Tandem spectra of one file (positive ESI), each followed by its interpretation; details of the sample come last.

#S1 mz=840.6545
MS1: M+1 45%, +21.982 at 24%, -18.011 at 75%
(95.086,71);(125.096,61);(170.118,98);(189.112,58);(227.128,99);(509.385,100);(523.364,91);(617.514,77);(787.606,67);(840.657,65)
Small ions: 170.118 C9H16NO2+, 125.096 C8H13O+, 95.086 C7H11+. Formula: undetermined. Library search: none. Retention time: 298 s. Collision energy 35.

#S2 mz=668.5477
(81.070,16) C6H9+;(89.060,100);(95.086,26) C7H11+;(109.101,16) C8H13+;(133.086,39);(177.113,15);(221.140,15);(339.291,42) C21H39O3+;(615.499,26) C39H67O5+;(633.510,35) C39H69O6+
Ion C39H74NO7+, likely [M+NH4]+ of C39H70O7; structure open. Confidence 0.83. The spectrum may be mixed. Retention time: 299 s. Collision energy 35.

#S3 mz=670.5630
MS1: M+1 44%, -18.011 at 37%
(81.070,28) C6H9+;(89.060,19);(95.086,24) C7H11+;(109.101,29) C8H13+;(227.128,60) C12H19O4+;(279.232,22) C18H31O2+;(339.291,60) C21H39O3+;(353.270,32) C21H37O4+;(617.515,100) C39H69O5+;(635.527,27) C39H71O6+
Best ion formula, uncertain: C39H76NO7+. Retention time: 299 s. Collision energy 35.

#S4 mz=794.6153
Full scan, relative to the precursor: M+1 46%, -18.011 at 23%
(121.101,29);(227.128,74) C12H19O4+;(261.222,49) C18H29O+;(481.354,85) C28H49O6+;(487.344,32);(505.355,100) C30H49O6+;(571.472,48) C37H63O4+;(741.569,65) C46H77O7+;(759.578,30) C46H79O8+;(794.611,38) precursor
Best ion formula, uncertain: C46H84NO9+. Another ion of the same compound would help confirm this. Confidence 0.77. Retention time: 299 s. Collision energy 35.

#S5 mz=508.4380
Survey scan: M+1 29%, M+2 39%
(89.060,34);(111.117,13) C8H15+;(133.086,14);(139.076,20) C8H11O2+;(177.091,53) C11H13O2+;(403.358,15) C27H47O2+;(417.374,30) C28H49O2+;(427.359,27) C29H47O2+;(445.370,100) C29H49O3+;(463.381,34)
Best ion formula, uncertain: C31H58NO4+. Confidence 0.51. Retention time: 299 s. Collision energy 35.

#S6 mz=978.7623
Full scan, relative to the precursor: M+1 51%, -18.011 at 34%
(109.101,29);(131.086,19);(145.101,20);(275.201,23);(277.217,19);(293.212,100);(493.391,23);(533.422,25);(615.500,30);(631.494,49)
Small ions: 145.101 C11H13+, 131.086 C10H11+, 109.101 C8H13+. Formula: undetermined. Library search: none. Retention time: 299 s. Collision energy 35.

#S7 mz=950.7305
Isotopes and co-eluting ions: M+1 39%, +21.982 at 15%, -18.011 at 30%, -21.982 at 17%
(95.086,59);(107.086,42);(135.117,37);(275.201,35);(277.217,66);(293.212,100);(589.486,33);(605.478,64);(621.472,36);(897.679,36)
Small ions: 107.086 C8H11+, 95.086 C7H11+. Formula: undetermined. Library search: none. Retention time: 299 s. Collision energy 35.

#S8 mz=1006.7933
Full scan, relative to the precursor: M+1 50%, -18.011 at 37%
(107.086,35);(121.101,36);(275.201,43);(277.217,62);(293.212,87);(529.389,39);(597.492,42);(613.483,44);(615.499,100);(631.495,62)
Small ions: 107.086 C8H11+. Formula: undetermined. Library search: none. Retention time: 299 s. Collision energy 35.

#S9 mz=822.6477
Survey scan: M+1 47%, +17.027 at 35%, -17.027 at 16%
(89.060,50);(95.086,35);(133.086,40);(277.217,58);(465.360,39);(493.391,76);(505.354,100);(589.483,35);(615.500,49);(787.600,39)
Small ions: 133.086 C6H13O3+, 95.086 C7H11+, 89.060 C4H9O2+. Possible markers: 133.086 (polyethylene glycol unit), 89.060 (polyethylene glycol unit). Formula: undetermined. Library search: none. Retention time: 299 s. Collision energy 35.

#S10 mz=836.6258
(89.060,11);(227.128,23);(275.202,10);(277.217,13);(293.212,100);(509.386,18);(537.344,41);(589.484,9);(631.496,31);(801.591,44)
Small ions: 89.060 C4H9O2+. Formula: undetermined. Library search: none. The spectrum may be mixed. Retention time: 300 s. Collision energy 35.

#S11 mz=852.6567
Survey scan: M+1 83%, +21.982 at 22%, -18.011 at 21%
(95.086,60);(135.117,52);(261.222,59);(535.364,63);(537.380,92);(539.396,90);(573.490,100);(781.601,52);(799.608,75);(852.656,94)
Likely siloxane background ion. A better scan would help confirm this. Confidence 0.93. Retention time: 300 s. Collision energy 35.

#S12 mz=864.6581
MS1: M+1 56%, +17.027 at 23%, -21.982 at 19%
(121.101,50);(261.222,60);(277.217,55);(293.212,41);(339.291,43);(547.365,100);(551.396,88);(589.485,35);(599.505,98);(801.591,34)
Formula: undetermined. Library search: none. Retention time: 300 s. Collision energy 35.

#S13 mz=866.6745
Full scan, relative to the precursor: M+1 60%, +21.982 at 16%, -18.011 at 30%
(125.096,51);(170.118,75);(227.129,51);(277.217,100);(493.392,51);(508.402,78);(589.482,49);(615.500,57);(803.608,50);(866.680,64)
Small ions: 170.118 C9H16NO2+, 125.096 C8H13O+. Formula: undetermined. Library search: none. Retention time: 300 s. Collision energy 35.

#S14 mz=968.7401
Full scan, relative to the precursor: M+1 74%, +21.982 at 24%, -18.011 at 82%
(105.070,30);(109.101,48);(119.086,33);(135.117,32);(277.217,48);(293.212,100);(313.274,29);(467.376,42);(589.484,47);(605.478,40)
Small ions: 119.086 C9H11+, 109.101 C8H13+, 105.070 C8H9+. Formula: undetermined. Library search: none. Retention time: 300 s. Collision energy 35.

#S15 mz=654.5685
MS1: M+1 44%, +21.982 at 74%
(293.211,31) C18H29O3+;(309.244,20) C19H33O3+;(311.260,27) C22H33N+•;(311.297,19);(325.274,16) C20H37O3+;(337.275,30) C21H37O3+;(339.291,27) C21H39O3+;(539.742,16);(573.489,100) C37H65O4+;(591.499,44) C37H67O5+
Best ion formula, uncertain: C39H76NO6+. Confidence 0.78. Retention time: 301 s. Collision energy 35.

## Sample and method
Organism: Homo sapiens
Instrument: Obitrap ID-X Tribrid
Sample: material: tibial bone; method: reversed-phase C18, positive ESI, lipidomics; time: 2-10 days (fresh, pre-placement); clinical group: deceased body donor; decomposition stage: Fresh
Data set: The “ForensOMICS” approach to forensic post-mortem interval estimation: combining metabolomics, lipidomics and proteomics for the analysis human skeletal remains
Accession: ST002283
